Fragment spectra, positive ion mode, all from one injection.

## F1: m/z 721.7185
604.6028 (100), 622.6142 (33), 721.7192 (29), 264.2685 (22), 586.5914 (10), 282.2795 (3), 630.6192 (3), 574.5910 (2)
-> Candidate ion formulas, none certain: C46H93N2O3+ (score 0.34, explains 82%). Eluted at 8.4 min.

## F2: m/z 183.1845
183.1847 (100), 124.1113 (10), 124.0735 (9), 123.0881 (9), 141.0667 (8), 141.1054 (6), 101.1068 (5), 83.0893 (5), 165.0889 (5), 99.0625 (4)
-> Neutral losses: C3H9N to 124.1113. By mass alone: 101.1068 C5H13N2+. Eluted at 8.5 min.

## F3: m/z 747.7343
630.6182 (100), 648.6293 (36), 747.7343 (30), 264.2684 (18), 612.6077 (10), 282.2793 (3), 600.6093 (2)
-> A weak lead: Cer 48:3;O2, C48H91NO3, [M+NH4]+. Eluted at 8.4 min.
Peak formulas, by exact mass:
- 747.7343 precursor
- 648.6293 C42H82NO3+ (C6H13N lost)
- 630.6182 C42H80NO2+ (C6H15NO lost)
- 264.2684 C18H34N+

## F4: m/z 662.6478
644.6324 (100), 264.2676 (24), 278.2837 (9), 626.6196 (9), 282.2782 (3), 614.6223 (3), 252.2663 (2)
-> A weak lead: Cer 43:2;O2, C43H83NO3, [M+H]+. Eluted at 8.6 min.
Peak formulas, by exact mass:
- 644.6324 C43H82NO2+ (H2O lost)
- 278.2837 C19H36N+
- 264.2676 C18H34N+

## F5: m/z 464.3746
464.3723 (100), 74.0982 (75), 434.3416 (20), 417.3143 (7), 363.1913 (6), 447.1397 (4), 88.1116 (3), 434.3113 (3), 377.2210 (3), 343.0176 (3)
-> Best ion formula, uncertain: C28H50NO4+. A better scan would help confirm this. Eluted at 8.6 min.

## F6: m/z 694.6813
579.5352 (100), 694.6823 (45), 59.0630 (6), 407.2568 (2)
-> Likely inorganic or metal-containing ion. Eluted at 8.7 min.

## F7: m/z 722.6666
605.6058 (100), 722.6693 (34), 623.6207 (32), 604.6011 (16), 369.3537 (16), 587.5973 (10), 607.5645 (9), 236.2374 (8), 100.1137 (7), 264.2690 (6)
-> Best ion formula, uncertain: C45H88NO5+. Eluted at 8.4 min.
Peak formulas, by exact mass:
- 722.6693 precursor
- 607.5645 C39H75O4+ (C6H13NO lost)
- 605.6058 C44H77+ (CH11NO5 lost)
- 604.6011 C40H78NO2+ (C5H10O3 lost)
- 369.3537 C27H45+
- 264.2690 C18H34N+
- 236.2374 C16H30N+

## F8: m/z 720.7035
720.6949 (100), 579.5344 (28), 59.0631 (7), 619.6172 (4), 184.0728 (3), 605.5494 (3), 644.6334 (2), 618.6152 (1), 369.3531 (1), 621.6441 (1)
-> Candidate ion formulas, none certain: C50H90NO+ (score 0.51, explains 62%). If C50H90NO+: main product ions: 619.6172 C45H79+, 369.3531 C27H45+. Eluted at 8.6 min.

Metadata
Organism: Homo sapiens
Sample metadata: method: reversed-phase LC-MS, positive mode, QTOF; clinical group: scleroderma with PAH; treatment: peak exercise; material: plasma
Dataset: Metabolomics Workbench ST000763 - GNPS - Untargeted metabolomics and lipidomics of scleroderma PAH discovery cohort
